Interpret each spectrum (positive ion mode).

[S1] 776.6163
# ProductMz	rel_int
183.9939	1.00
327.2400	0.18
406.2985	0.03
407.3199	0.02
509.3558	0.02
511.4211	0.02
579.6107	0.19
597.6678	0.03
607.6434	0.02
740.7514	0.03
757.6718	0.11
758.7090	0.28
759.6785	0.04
Tentative composition C43H87NO8P+. This scan alone may not settle the call. Observed at 1356 s.

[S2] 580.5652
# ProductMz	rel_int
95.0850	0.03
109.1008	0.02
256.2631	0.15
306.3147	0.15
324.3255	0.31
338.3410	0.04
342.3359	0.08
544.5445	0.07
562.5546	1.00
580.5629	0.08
A weak lead: Cer 37:1;O2, C37H73NO3, [M+H]+. Estimated probability 0.54. Observed at 1356 s.
Peak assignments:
  256.2631 C16H34NO+
  306.3147 C21H40N+
  324.3255 C21H42NO+
  342.3359 C21H44NO2+
  544.5445 C37H70NO+ loss of 2 H2O
  562.5546 C37H72NO2+ loss of H2O
  580.5629 C37H74NO3+ precursor

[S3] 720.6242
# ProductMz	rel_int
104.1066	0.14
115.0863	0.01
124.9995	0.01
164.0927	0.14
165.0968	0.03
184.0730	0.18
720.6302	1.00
By mass alone: 164.0927 C7H10N5+, 115.0863 C5H11N2O+, 104.1066 C5H14NO+. Possible markers: 104.1066 (choline). Observed at 1358 s.

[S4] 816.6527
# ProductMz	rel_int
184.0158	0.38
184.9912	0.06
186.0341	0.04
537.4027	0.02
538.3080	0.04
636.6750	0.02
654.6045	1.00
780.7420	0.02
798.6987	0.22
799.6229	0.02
Tentative composition C46H90NO10+. Observed at 1358 s.

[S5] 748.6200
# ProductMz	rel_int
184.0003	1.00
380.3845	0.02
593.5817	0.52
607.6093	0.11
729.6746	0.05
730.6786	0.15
Lipid PC O-34:0 (C42H86NO7P, [M+H]+); chains and positions are not fixed. This scan alone may not settle the call. Estimated probability 0.92. Observed at 1358 s.
Peak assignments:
  184.0003 C3H7NO6P+

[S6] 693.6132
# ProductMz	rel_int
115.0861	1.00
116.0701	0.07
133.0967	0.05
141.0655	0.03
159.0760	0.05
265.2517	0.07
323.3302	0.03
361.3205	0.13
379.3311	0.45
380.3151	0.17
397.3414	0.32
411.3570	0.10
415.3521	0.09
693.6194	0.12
Likely formula C42H80N2O5 ([M+H]+, ion C42H81N2O5+). Class: Carboxylic acids and derivatives. Estimated probability 0.96. Observed at 1356 s.
Chance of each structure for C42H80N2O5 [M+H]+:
  CCCCCCCCCCCCCCCC(CC(=O)NC(CCCN)C(=O)O)OC(=O)CCCCCCCCCC1CC1CCCCCC, p=24%
  CCCCCCCCCC=CCCCCCCCC(=O)OC(CCCCCCCCC)CCCCCCCC(=O)NC(CCCN)C(=O)O, p=3%
  CCCCCCCCC=CCCCCCCCCC(=O)OC(CCCCCCCCCCCCCCC)CC(=O)NC(CCCN)C(=O)O (in silico), p=3%
  not listed, p=70%
Peak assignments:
  115.0861 C5H11N2O+
  116.0701 C5H10NO2+
  133.0967 C5H13N2O2+
  159.0760 C6H11N2O3+
  265.2517 C18H33O+
  361.3205 C23H41N2O+
  379.3311 C23H43N2O2+
  380.3151 C23H42NO3+
  397.3414 C23H45N2O3+
  411.3570 C24H47N2O3+
  415.3521 C23H47N2O4+
  693.6194 C42H81N2O5+ precursor

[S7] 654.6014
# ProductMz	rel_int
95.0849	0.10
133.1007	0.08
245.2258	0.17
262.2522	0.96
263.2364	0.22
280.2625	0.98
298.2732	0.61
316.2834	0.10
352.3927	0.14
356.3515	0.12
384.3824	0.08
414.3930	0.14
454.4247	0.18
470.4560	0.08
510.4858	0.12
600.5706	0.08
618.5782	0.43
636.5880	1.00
Composition C40H80NO5+; not identified further. Class: Sphingolipids. Estimated probability 1.00. Observed at 1358 s.
Peak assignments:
  95.0849 C7H11+
  133.1007 C10H13+
  245.2258 C18H29+
  262.2522 C18H32N+
  263.2364 C18H31O+
  280.2625 C18H34NO+
  298.2732 C18H36NO2+
  316.2834 C18H38NO3+
  352.3927 C24H50N+
  356.3515 C22H46NO2+
  384.3824 C24H50NO2+
  414.3930 C25H52NO3+
  454.4247 C28H56NO3+
  470.4560 C29H60NO3+ loss of C11H20O2
  510.4858 C32H64NO3+ loss of C8H16O2
  600.5706 C40H74NO2+ loss of 3 H2O
  618.5782 C40H76NO3+ loss of 2 H2O

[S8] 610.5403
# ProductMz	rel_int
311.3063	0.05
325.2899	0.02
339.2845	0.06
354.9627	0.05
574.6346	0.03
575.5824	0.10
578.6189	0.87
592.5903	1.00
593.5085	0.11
Likely inorganic or metal-containing ion. Estimated probability 0.65. Observed at 1355 s.

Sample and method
Source given for the study: soil microbial community
MS platform: LTQ Orbitrap Velos Pro
Material: arid grassland soil
Treatment: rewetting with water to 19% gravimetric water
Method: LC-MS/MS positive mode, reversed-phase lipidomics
Time: 10 min after wet-up
Project: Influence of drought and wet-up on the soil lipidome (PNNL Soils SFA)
